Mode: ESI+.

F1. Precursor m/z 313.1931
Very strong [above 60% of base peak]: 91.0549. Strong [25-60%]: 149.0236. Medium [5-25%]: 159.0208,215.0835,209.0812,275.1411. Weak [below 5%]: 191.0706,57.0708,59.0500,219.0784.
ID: Low-mass fragments fit 91.0549 C7H7+. Ranked ion formulas (unconfirmed): C17H30O3P+ (68% of fragment height). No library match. The spectrum may be mixed. RT 1620 s. Energy setting: 27.5.

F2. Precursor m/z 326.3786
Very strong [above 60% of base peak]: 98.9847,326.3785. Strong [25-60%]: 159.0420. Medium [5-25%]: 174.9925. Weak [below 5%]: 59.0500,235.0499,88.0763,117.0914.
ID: Tentative composition C22H48N+. Some main peaks are unassigned, so the spectrum may be mixed. RT 1621 s. Energy setting: 27.5.

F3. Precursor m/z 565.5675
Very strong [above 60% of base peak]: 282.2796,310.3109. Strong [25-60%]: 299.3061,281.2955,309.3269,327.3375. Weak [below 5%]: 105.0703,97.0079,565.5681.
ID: [M+H]+ of C36H72N2O2; probably N-[2-(hexadecanoylamino)ethyl]octadecanamide, CCCCCCCCCCCCCCCCCC(=O)NCCNC(=O)CCCCCCCCCCCCCCC or a near isomer. Class: Fatty Acyls. RT 1622 s. Energy setting: 27.5.
Fragment ions: 105.0703 = C8H9+ | 281.2955 = C18H37N2+ | 282.2796 = C18H36NO+ | 299.3061 = C18H39N2O+ | 309.3269 = C20H41N2+ | 310.3109 = C20H40NO+ | 327.3375 = C20H43N2O+ | 565.5681 = C36H73N2O2+ (precursor)
Ranked candidates for C36H72N2O2 [M+H]+: N-[2-(hexadecanoylamino)ethyl]octadecanamide, CCCCCCCCCCCCCCCCCC(=O)NCCNC(=O)CCCCCCCCCCCCCCC: 0.73 | something else: 0.27

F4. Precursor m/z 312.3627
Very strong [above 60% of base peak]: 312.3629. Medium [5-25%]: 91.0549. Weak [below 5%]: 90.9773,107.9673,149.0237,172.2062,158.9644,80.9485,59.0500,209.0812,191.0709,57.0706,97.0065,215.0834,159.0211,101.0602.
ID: Low-mass fragments fit 172.2062 C11H26N+, 101.0602 C5H9O2+, 91.0549 C7H7+, 59.0500 C3H7O+, 57.0706 C4H9+. No formula scored well. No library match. RT 1622 s. Energy setting: 27.5.

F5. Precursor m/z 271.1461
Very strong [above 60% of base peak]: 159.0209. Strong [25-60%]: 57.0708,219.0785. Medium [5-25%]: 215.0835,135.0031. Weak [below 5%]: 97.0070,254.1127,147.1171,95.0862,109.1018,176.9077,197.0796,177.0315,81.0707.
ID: Ion C14H24O3P+, likely [M+H]+ of C14H23O3P; structure open. This scan alone may not settle the call. The spectrum may be mixed. RT 1622 s. Energy setting: 27.5.
Fragment ions: 57.0708 = C4H9+ | 159.0209 = C6H8O3P+ | 215.0835 = C10H16O3P+ (loss of C4H8)
Ranked candidates for C14H23O3P [M+H]+: (2,4-ditert-butylphenyl) dihydrogen phosphite, CC(C)(C)c1ccc(OP(O)O)c(C(C)(C)C)c1: 0.29 | something else: 0.71

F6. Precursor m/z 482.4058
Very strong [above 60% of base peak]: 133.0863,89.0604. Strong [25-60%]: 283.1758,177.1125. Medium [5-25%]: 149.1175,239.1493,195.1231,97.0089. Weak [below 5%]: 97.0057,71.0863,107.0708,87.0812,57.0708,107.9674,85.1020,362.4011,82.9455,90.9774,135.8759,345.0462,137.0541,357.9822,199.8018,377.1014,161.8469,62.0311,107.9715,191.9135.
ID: Ion C25H56NO7+, likely [M+NH4]+ of C25H52O7; structure open. RT 1623 s. Energy setting: 27.5.
Fragment ions: 71.0863 = C5H11+ | 149.1175 = C7H17O3+ | 195.1231 = C8H19O5+ | 239.1493 = C10H23O6+ | 283.1758 = C12H27O7+
Ranked candidates for C25H52O7 [M+NH4]+: CCCCCCCCCCCCCOCCOCCOCCOCCOCCOCCO: 0.27 | CCCCCCCCCCCC(C)OCCOCCOCCOCCOCCOCCO (in silico): 0.08 | something else: 0.65

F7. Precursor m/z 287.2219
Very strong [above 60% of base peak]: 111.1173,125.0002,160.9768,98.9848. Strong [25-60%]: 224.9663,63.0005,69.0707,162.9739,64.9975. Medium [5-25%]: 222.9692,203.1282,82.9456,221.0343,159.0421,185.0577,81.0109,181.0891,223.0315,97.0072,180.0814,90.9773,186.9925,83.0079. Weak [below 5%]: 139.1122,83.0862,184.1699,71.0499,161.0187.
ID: Ion C16H31O4+, likely [M+H]+ of C16H30O4; structure open. Some main peaks are unassigned, so the spectrum may be mixed. The spectrum may be mixed. RT 1623 s. Energy setting: 27.5.

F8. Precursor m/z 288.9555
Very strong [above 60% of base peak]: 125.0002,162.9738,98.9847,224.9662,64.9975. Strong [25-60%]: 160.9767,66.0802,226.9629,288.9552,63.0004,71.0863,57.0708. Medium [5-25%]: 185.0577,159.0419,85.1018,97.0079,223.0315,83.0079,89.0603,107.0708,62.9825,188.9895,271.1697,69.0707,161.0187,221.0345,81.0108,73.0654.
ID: Low-mass fragments fit 85.1018 C6H13+, 73.0654 C4H9O+, 71.0863 C5H11+, 69.0707 C5H9+. No formula scored well. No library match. The spectrum may be mixed. RT 1624 s. Energy setting: 27.5.

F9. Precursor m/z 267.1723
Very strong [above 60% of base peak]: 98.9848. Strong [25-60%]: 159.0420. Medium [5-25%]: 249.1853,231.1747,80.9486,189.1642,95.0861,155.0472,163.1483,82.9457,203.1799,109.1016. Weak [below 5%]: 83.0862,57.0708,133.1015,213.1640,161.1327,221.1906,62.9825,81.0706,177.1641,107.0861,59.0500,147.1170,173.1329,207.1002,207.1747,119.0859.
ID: [M+H]+ of C12H27O4P; best candidate, uncertain: Tributyl phosphate, CCCCOP(=O)(OCCCC)OCCCC. The spectrum may be mixed. RT 1624 s. Energy setting: 27.5.
Fragment ions: 57.0708 = C4H9+ | 83.0862 = C6H11+ | 95.0861 = C7H11+ | 98.9848 = H4O4P+ | 109.1016 = C8H13+ | 133.1015 = C10H13+ | 155.0472 = C4H12O4P+ | 163.1483 = C12H19+
Ranked candidates for C12H27O4P [M+H]+: Tributyl phosphate, CCCCOP(=O)(OCCCC)OCCCC: 0.56 | Triisobutyl phosphate, CC(C)COP(=O)(OCC(C)C)OCC(C)C: 0.08 | something else: 0.36

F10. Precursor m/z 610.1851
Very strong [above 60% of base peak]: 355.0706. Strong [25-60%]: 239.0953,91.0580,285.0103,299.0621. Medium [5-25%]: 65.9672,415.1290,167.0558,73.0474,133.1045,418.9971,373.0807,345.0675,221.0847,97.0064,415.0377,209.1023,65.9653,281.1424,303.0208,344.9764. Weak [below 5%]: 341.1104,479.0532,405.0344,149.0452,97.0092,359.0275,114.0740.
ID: Likely siloxane background ion. RT 1625 s. Energy setting: 27.5.

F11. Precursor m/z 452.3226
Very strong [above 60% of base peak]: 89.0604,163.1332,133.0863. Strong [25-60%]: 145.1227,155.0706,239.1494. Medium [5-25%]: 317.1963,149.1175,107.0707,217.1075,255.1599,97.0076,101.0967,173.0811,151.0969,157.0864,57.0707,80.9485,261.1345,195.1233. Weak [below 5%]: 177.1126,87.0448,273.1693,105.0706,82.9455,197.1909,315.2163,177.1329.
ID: [M+NH4]+ of C22H42O8, probably Bis[2-(2-butoxyethoxy)ethyl] hexandioate, CCCCOCCOCCOC(=O)CCCCC(=O)OCCOCCOCCCC. RT 1626 s. Energy setting: 27.5.
Fragment ions: 57.0707 = C4H9+ (piece *CCCC) | 87.0448 = C4H7O2+ | 89.0604 = C4H9O2+ | 101.0967 = C6H13O+ (piece *CCOCCCC) | 107.0707 = C4H11O3+ | 133.0863 = C6H13O3+ | 145.1227 = C8H17O2+ (piece *CCOCCOCCCC) | 149.1175 = C7H17O3+ | 151.0969 = C6H15O4+ | 155.0706 = C8H11O3+ | 157.0864 = C8H13O3+ | 163.1332 = C8H19O3+ (piece *OCCOCCOCCCC) | 173.0811 = C8H13O4+ | 177.1126 = C8H17O4+ | 195.1233 = C8H19O5+ | 217.1075 = C10H17O5+ | 239.1494 = C10H23O6+
Ranked candidates for C22H42O8 [M+NH4]+: Bis[2-(2-butoxyethoxy)ethyl] hexandioate, CCCCOCCOCCOC(=O)CCCCC(=O)OCCOCCOCCCC: 0.71 | something else: 0.29

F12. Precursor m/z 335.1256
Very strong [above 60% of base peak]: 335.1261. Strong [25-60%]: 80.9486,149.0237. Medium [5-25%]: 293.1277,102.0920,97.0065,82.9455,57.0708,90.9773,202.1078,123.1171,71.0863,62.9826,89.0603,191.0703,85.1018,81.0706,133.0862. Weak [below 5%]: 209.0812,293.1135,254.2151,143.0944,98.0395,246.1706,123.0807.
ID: Ion formula C19H20NaO4+; adduct and structure open. Another ion of the same compound would help confirm this. RT 1628 s. Energy setting: 27.5.

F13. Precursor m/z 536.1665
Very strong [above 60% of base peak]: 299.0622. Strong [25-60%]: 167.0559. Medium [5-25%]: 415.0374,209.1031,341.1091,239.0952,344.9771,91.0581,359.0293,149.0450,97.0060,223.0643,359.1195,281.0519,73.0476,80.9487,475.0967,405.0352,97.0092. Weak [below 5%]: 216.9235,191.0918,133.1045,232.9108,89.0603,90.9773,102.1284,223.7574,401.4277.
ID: Likely siloxane background ion. RT 1628 s. Energy setting: 27.5.

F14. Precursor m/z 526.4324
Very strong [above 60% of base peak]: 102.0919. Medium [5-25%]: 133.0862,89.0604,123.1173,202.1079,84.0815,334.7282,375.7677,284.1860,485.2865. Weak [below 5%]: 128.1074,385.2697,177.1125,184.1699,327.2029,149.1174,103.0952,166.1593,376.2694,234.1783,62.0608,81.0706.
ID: Tentative composition C27H60NO8+. This scan alone may not settle the call. The spectrum may be mixed. RT 1629 s. Energy setting: 27.5.
Fragment ions: 123.1173 = C9H15+ | 202.1079 = C9H16NO4+ | 284.1860 = C15H26NO4+

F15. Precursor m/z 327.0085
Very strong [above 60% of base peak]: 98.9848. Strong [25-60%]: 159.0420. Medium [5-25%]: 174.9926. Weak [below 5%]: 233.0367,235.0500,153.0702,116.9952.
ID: Tentative composition C9H19Cl3O4P+. RT 1630 s. Energy setting: 27.5.

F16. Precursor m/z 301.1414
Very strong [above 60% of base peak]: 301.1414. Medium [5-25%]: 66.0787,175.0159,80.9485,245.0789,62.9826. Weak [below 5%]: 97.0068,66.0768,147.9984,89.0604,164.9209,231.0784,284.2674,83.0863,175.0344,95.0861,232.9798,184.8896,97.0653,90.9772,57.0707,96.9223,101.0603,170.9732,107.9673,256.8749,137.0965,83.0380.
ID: Tentative composition C16H22NaO4+. This scan alone may not settle the call. RT 1630 s. Energy setting: 27.5.

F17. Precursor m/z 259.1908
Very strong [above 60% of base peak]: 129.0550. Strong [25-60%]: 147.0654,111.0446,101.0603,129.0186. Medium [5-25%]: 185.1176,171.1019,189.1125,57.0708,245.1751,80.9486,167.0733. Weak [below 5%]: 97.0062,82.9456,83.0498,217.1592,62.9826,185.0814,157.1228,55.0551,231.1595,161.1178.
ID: Ion C14H27O4+, likely [M+H]+ of C14H26O4; structure open. Class: Fatty Acyls. RT 1631 s. Energy setting: 27.5.
Fragment ions: 57.0708 = C4H9+ | 101.0603 = C5H9O2+ | 111.0446 = C6H7O2+ | 129.0550 = C6H9O3+ | 147.0654 = C6H11O4+ | 171.1019 = C9H15O3+ (loss of C5H12O) | 185.1176 = C10H17O3+ (loss of C4H10O) | 189.1125 = C9H17O4+ (loss of C5H10) | 245.1751 = C13H25O4+ (loss of CH2)
Ranked candidates for C14H26O4 [M+H]+: Diisobutyl adipate, CC(C)COC(=O)CCCCC(=O)OCC(C)C: 0.30 | dibutyladipate, CCCCOC(=O)CCCCC(=O)OCCCC: 0.21 | something else: 0.49

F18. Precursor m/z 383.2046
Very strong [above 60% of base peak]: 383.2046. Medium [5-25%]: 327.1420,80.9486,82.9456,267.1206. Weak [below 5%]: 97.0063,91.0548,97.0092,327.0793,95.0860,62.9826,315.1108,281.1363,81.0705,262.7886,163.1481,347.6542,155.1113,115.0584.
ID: [M+Na]+ of C18H32O7, probably Tributyl citrate, CCCCOC(=O)CC(O)(CC(=O)OCCCC)C(=O)OCCCC. RT 1631 s. Energy setting: 27.5.
Fragment ions: 81.0705 = C6H9+ | 91.0548 = C7H7+ | 95.0860 = C7H11+ | 163.1481 = C12H19+ | 267.1206 = C12H20NaO5+ | 281.1363 = C13H22NaO5+ | 327.1420 = C14H24NaO7+ (loss of C4H8) | 383.2046 = C18H32NaO7+ (precursor)
Ranked candidates for C18H32O7 [M+Na]+: Tributyl citrate, CCCCOC(=O)CC(O)(CC(=O)OCCCC)C(=O)OCCCC: 0.84 | tris(2-methylpropyl) 2-hydroxypropane-1,2,3-tricarboxylate, CC(C)COC(=O)CC(O)(CC(=O)OCC(C)C)C(=O)OCC(C)C: 0.05 | something else: 0.11

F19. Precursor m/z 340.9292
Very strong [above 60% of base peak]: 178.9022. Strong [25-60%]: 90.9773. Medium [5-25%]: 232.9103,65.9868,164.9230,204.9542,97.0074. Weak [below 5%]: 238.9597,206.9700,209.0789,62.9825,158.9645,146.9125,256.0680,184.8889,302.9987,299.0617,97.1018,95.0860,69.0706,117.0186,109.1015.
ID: Likely inorganic or metal-containing ion. RT 1632 s. Energy setting: 27.5.

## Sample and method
Sample origin: Homo sapiens
Acquired on: Thermo Q Exactive Orbitrap
Study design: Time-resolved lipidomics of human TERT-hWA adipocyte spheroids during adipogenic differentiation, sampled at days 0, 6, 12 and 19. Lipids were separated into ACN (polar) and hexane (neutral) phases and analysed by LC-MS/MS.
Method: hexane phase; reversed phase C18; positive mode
Extract: hexane phase
Time: day 12
Treatment: adipogenic differentiation cocktail
Strain: TERT-hWA
Material: Adipocyte spheroids
Study: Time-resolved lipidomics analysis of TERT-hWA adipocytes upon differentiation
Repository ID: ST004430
